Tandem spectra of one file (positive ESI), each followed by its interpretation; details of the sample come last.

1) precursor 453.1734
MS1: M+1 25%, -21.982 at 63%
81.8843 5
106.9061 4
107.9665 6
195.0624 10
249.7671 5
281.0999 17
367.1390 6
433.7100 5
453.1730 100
Tentative composition C20H30NaO10+. Estimated probability 0.74. tR 16.0 min. Collision energy 30.
Structure candidates for C20H30O10 [M+Na]+, most likely first: CC(C)CC1OC(=O)COC(=O)C(C(C)C)OC(=O)C(C(C)C)OC(=O)COC1=O (in silico), p=12%; CC(C)CC1OC(=O)C(C)OC(=O)C(C)OC(=O)COC(=O)C(CC(C)C)OC1=O (in silico), p=3%; not listed, p=85%
Peaks: m/z 453.1730 C20H30NaO10+ (precursor); m/z 367.1390 C18H23O8+ (loss of C2H7NaO2); m/z 281.0999 C12H18NaO6+ (loss of C8H12O4); m/z 195.0624 C8H12NaO4+

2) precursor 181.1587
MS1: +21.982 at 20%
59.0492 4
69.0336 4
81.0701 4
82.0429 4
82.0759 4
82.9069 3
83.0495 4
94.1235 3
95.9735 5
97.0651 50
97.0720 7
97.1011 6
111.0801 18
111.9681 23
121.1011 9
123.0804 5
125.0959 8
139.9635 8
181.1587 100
Likely formula C12H20O ([M+H]+, ion C12H21O+). Estimated probability 0.88. tR 16.1 min. Collision energy 30.
Peaks: m/z 181.1587 C12H21O+ (precursor); m/z 125.0959 C8H13O+ (loss of C4H8); m/z 123.0804 C8H11O+ (loss of C4H10); m/z 121.1011 C9H13+ (loss of C3H8O); m/z 111.0801 C7H11O+ (loss of C5H10); m/z 97.1011 C7H13+ (loss of C5H8O); m/z 97.0651 C6H9O+ (loss of C6H12); m/z 83.0495 C5H7O+ (loss of C7H14); m/z 81.0701 C6H9+ (loss of C6H12O); m/z 69.0336 C4H5O+ (loss of C8H16); m/z 59.0492 C3H7O+ (loss of C9H14)

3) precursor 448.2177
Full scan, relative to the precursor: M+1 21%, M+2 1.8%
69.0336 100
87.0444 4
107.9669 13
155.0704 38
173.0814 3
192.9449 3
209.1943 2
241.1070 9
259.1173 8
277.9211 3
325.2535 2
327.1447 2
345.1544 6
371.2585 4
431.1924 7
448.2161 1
Tentatively CC1CC(=O)OC(C)CC(=O)OC(C)CC(=O)OC(C)CC(=O)OC(C)CC(=O)O1 (C20H30O10, [M+NH4]+). Class: Carboxylic acids and derivatives. Estimated probability 0.51. tR 16.0 min. Collision energy 30.
Structure candidates for C20H30O10 [M+NH4]+, most likely first: CC1CC(=O)OC(C)CC(=O)OC(C)CC(=O)OC(C)CC(=O)OC(C)CC(=O)O1, p=51%; not listed, p=49%
Peaks: m/z 448.2161 C20H34NO10+ (precursor); m/z 431.1924 C20H31O10+ (loss of NH3); m/z 345.1544 C16H25O8+ (loss of C4H9NO2); m/z 259.1173 C12H19O6+ (loss of C8H15NO4); m/z 241.1070 C12H17O5+; m/z 155.0704 C8H11O3+; m/z 87.0444 C4H7O2+; m/z 69.0336 C4H5O+

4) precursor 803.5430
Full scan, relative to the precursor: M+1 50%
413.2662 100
Tentative composition C48H76NaO8+. This scan alone may not settle the call. Estimated probability 0.72. tR 15.8 min. Collision energy 30.
Peaks: m/z 413.2662 C24H38NaO4+

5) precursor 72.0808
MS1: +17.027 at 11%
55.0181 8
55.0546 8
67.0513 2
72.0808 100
Composition C4H10N+; not identified further. May be an in-source fragment. tR 15.9 min. Collision energy 30.

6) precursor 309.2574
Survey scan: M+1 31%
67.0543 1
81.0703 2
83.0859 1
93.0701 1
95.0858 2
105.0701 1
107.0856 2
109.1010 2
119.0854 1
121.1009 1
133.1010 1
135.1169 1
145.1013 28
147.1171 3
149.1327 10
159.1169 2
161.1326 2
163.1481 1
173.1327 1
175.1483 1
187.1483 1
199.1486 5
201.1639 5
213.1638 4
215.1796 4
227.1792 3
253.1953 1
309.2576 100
Tentative composition C23H33+. The call may need more than this one scan. Estimated probability 0.75. tR 15.8 min. Collision energy 30.
Peaks: m/z 309.2576 C23H33+ (precursor); m/z 227.1792 C17H23+ (loss of C6H10); m/z 215.1796 C16H23+ (loss of C7H10); m/z 213.1638 C16H21+ (loss of C7H12); m/z 201.1639 C15H21+ (loss of C8H12); m/z 199.1486 C15H19+ (loss of C8H14); m/z 161.1326 C12H17+ (loss of C11H16); m/z 159.1169 C12H15+ (loss of C11H18); m/z 149.1327 C11H17+ (loss of C12H16); m/z 147.1171 C11H15+ (loss of C12H18); m/z 145.1013 C11H13+ (loss of C12H20); m/z 121.1009 C9H13+ (loss of C14H20); m/z 109.1010 C8H13+; m/z 107.0856 C8H11+; m/z 105.0701 C8H9+; m/z 95.0858 C7H11+; m/z 93.0701 C7H9+; m/z 81.0703 C6H9+

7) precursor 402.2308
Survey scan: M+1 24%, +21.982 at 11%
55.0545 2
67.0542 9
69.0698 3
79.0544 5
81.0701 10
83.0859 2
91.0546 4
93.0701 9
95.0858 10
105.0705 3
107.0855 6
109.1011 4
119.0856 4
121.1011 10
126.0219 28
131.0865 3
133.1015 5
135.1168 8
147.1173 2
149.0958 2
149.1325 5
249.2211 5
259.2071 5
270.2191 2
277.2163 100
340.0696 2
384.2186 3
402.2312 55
Tentatively the lipid FA 18:3;O amide of taurine (C20H35NO5S, [M+H]+). Estimated probability 0.60. tR 16.0 min. Collision energy 30.
Peaks: m/z 402.2312 C20H36NO5S+ (precursor); m/z 277.2163 C18H29O2+ (loss of C2H7NO3S); m/z 249.2211 C17H29O+ (loss of C3H7NO4S); m/z 149.1325 C11H17+; m/z 135.1168 C10H15+; m/z 133.1015 C10H13+; m/z 126.0219 C2H8NO3S+; m/z 121.1011 C9H13+; m/z 119.0856 C9H11+; m/z 107.0855 C8H11+; m/z 95.0858 C7H11+; m/z 93.0701 C7H9+; m/z 81.0701 C6H9+; m/z 79.0544 C6H7+; m/z 67.0542 C5H7+

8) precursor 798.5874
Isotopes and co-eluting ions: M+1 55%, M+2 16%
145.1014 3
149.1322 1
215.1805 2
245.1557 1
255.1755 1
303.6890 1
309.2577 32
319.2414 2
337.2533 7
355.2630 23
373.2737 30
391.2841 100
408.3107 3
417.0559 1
Tentative composition C48H80NO8+. This ion alone may not settle the call. Estimated probability 0.52. tR 15.8 min. Collision energy 30.
Peaks: m/z 391.2841 C24H39O4+; m/z 373.2737 C24H37O3+; m/z 355.2630 C24H35O2+; m/z 337.2533 C24H33O+; m/z 309.2577 C23H33+

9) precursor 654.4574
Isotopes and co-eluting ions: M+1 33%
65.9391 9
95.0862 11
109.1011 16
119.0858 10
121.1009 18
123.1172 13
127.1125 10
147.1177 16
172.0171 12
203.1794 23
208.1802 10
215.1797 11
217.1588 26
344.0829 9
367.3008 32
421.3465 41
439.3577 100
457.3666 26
Tentative composition C36H64NO9+. tR 15.9 min. Collision energy 30.

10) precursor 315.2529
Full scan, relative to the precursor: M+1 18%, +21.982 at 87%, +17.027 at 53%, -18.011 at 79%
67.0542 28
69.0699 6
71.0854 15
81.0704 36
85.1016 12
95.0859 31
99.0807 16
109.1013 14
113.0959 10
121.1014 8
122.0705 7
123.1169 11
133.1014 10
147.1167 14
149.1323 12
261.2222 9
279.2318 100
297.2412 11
Likely formula C18H34O4 ([M+H]+, ion C18H35O4+). Class: Fatty Acyls. Estimated probability 0.90. tR 16.1 min. Collision energy 30.
Peaks: m/z 279.2318 C18H31O2+ (loss of 2 H2O); m/z 261.2222 C18H29O+ (loss of 3 H2O); m/z 149.1323 C11H17+ (loss of C7H18O4); m/z 147.1167 C11H15+ (loss of C7H20O4); m/z 133.1014 C10H13+ (loss of C8H22O4); m/z 123.1169 C9H15+ (loss of C9H20O4); m/z 121.1014 C9H13+ (loss of C9H22O4); m/z 113.0959 C7H13O+; m/z 109.1013 C8H13+; m/z 99.0807 C6H11O+; m/z 95.0859 C7H11+; m/z 85.1016 C6H13+; m/z 81.0704 C6H9+; m/z 71.0854 C5H11+; m/z 69.0699 C5H9+; m/z 67.0542 C5H7+

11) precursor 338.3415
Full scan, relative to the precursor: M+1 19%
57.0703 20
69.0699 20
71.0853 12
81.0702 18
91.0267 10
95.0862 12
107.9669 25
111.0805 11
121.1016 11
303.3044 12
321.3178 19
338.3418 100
Composition C22H44NO+; not identified further. Class: Fatty Acyls. Estimated probability 1.00. tR 15.9 min. Collision energy 30.
Peaks: m/z 338.3418 C22H44NO+ (precursor); m/z 303.3044 C22H39+ (loss of H2O + NH3); m/z 121.1016 C9H13+; m/z 111.0805 C7H11O+; m/z 95.0862 C7H11+; m/z 81.0702 C6H9+; m/z 71.0853 C5H11+; m/z 69.0699 C5H9+; m/z 57.0703 C4H9+

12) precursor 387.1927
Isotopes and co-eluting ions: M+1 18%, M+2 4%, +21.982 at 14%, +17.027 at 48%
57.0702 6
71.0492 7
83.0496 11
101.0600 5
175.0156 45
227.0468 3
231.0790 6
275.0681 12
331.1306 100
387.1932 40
Tentative composition C21H27N2O5+. tR 16.1 min. Collision energy 30.

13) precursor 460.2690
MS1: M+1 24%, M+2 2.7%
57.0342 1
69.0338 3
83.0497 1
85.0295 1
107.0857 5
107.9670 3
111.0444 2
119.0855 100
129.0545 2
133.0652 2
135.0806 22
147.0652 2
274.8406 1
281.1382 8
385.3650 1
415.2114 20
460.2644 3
Mass differences fit C2H7N to 415.2114. Candidate ion formulas, none certain: C26H38NO6+ 0.90. Assuming C26H38NO6+: fragments: 415.2114 C24H31O6+, 281.1382 C15H21O5+, 135.0806 C9H11O+, 119.0855 C9H11+, 107.0857 C8H11+. tR 16.1 min. Collision energy 30.

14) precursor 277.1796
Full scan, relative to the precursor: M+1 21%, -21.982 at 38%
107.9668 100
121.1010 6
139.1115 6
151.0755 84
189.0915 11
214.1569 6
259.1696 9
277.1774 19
By mass alone: 151.0755 C9H11O2+, 139.1115 C9H15O+, 121.1010 C9H13+. tR 15.8 min. Collision energy 30.

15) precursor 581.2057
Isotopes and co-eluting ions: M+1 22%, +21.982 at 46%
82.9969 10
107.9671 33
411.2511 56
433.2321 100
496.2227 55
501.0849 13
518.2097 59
Candidate ion formulas, none certain: C22H38N4O10PS+ 0.27. tR 16.0 min. Collision energy 30.

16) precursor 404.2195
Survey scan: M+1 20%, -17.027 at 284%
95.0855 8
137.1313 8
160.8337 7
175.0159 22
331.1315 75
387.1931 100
Likely metal adduct ion. Estimated probability 0.57. tR 16.1 min. Collision energy 30.

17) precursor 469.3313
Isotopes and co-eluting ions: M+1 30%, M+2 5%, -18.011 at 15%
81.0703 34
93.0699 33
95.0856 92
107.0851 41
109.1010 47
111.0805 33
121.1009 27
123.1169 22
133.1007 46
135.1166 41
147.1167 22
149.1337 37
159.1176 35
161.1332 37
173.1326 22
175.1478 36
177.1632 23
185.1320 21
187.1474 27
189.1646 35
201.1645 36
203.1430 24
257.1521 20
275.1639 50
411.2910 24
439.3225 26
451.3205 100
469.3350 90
Mass differences fit H2O to 451.3205. By mass alone: 173.1326 C13H17+, 147.1167 C11H15+, 135.1166 C10H15+, 123.1169 C9H15+, 121.1009 C9H13+, 111.0805 C7H11O+, 109.1010 C8H13+, 107.0851 C8H11+, 95.0856 C7H11+, 93.0699 C7H9+, 81.0703 C6H9+. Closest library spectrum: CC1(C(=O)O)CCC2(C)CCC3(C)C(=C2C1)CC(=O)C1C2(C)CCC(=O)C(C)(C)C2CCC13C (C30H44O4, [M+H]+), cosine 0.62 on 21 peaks; too weak to name it. tR 16.0 min. Collision energy 30.

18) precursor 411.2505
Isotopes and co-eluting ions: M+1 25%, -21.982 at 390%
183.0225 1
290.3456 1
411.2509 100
Composition C24H36NaO4+; not identified further. This ion alone may not settle the call. tR 16.0 min. Collision energy 30.

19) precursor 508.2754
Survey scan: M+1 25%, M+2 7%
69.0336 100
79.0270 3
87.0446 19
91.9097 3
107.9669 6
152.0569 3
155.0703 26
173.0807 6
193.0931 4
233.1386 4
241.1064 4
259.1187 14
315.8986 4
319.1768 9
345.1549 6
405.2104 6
Likely formula C23H38O11 ([M+NH4]+, ion C23H42NO11+). Class: Carboxylic acids and derivatives. Estimated probability 0.78. tR 16.0 min. Collision energy 30.
Structure candidates for C23H38O11 [M+NH4]+, most likely first: CC(O)CC(=O)OC(C)CC(=O)OC(C)CC(=O)OC(C)CC(=O)OC(C)CC(=O)OC(C)C (in silico), p=17%; not listed, p=83%
Peaks: m/z 345.1549 C16H25O8+ (loss of C7H17NO3); m/z 259.1187 C12H19O6+; m/z 173.0807 C8H13O4+; m/z 155.0703 C8H11O3+; m/z 87.0446 C4H7O2+; m/z 69.0336 C4H5O+

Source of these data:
MS platform: Thermo Q Exactive Orbitrap
Study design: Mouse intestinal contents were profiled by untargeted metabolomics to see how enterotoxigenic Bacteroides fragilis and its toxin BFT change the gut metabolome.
Run type: pooled QC
Run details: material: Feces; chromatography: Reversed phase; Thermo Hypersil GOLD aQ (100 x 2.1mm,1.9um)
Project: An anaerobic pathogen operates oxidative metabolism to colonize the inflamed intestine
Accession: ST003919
